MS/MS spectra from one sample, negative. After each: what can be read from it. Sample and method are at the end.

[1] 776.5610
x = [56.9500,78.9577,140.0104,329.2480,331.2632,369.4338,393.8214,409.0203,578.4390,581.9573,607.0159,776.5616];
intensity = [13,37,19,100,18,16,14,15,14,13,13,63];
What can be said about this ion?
Ion formula probably C45H79NO7P-. Collision energy 30.

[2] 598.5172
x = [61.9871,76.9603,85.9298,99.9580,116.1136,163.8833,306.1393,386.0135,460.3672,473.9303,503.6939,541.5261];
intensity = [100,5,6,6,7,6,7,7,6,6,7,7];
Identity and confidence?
Likely inorganic or metal-containing ion. (p = 0.65). Collision energy 30.

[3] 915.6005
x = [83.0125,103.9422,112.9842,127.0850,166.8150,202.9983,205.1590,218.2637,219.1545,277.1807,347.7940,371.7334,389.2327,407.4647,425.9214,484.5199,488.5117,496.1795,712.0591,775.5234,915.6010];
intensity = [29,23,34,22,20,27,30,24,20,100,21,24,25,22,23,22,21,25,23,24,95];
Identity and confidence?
Ion formula probably C56H83O10-. Collision energy 30.

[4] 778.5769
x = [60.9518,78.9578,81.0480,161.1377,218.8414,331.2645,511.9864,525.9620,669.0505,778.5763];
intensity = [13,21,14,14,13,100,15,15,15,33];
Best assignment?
Likely the lipid PE O-40:5 (C45H82NO7P, [M-H]-). (p = 0.78). Collision energy 30.
Peak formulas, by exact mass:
  778.5763 precursor
  331.2645 C22H35O2-

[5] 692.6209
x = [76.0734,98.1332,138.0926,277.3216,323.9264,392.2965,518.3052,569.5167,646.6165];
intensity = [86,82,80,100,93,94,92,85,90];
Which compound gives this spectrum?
Ion formula probably C43H82NO5-. Some main peaks are unassigned, so the spectrum may be mixed. Collision energy 30.

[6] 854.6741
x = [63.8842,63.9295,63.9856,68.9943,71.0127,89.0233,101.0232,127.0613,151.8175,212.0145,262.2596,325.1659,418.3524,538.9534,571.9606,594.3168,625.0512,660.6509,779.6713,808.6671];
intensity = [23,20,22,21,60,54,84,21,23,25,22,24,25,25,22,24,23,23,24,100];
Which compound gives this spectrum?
Ion formula C49H92NO10-; adduct and structure open. Collision energy 30.

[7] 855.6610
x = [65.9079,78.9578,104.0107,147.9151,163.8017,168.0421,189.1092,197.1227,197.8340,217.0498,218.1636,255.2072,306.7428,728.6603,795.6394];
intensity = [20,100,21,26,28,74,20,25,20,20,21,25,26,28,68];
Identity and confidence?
Ion formula probably C48H92N2O8P-. Collision energy 30.

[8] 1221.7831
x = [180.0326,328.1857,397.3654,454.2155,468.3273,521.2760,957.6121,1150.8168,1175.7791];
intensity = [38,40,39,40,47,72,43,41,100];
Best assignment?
Ion formula probably C74H109O14-. (p = 0.75). Collision energy 30.
Peak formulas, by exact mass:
  1175.7791 C73H107O12-
  957.6121 C58H85O11-
  468.3273 C30H44O4-•
  454.2155 C30H30O4-•

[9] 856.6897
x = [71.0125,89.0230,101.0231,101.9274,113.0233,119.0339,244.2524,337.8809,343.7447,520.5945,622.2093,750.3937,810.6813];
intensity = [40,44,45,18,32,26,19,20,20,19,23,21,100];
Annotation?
Ion formula probably C49H94NO10-. Collision energy 30.

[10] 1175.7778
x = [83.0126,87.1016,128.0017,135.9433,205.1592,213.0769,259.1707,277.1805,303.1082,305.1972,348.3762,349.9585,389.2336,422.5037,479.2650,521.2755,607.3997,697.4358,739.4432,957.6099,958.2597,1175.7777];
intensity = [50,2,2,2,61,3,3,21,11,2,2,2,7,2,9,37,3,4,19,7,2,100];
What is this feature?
Ion formula probably C73H107O12-. This ion alone may not settle the call. Collision energy 30.

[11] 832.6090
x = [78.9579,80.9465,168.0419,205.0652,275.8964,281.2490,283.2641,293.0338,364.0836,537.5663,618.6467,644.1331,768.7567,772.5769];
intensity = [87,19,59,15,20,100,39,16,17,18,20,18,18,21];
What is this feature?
C45H87NO10P-; most likely C44H86NO8P as [M+HCOO]-. No structure assigned. Collision energy 30.

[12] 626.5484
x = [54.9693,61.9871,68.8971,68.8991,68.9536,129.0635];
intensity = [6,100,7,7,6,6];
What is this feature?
Likely inorganic or metal-containing ion. (p = 0.65). Collision energy 30.

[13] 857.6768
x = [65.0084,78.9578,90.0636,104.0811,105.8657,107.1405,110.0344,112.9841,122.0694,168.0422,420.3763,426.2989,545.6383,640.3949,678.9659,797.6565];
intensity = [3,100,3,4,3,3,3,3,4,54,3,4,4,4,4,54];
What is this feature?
Ion formula C48H94N2O8P-; adduct and structure open. Collision energy 30.

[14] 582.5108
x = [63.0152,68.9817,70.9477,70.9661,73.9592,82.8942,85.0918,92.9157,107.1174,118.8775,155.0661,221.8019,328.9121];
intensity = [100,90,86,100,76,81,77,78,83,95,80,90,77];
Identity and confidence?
Ion formula probably C35H68NO5-. Some main peaks are unassigned, so the spectrum may be mixed. Collision energy 30.

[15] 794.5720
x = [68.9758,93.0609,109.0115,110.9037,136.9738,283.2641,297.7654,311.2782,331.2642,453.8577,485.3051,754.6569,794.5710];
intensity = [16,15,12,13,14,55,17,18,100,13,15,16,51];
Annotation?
Ion formula C45H81NO8P-; adduct and structure open. Collision energy 30.

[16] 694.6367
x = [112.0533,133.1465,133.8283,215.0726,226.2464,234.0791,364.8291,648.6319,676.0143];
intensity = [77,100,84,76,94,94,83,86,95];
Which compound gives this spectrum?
Ion formula probably C43H84NO5-. Some main peaks are unassigned, so the spectrum may be mixed. Collision energy 30.

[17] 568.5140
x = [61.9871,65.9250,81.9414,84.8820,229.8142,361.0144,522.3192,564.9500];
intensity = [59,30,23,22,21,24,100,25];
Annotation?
Likely inorganic or metal-containing ion. (p = 0.65). Collision energy 30.

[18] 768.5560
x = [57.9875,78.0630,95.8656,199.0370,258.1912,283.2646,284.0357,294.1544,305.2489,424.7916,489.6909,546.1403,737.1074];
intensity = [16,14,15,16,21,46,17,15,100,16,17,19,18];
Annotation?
Lipid PE 38:3 (C43H80NO8P, [M-H]-); chains and positions are not fixed. Collision energy 30.
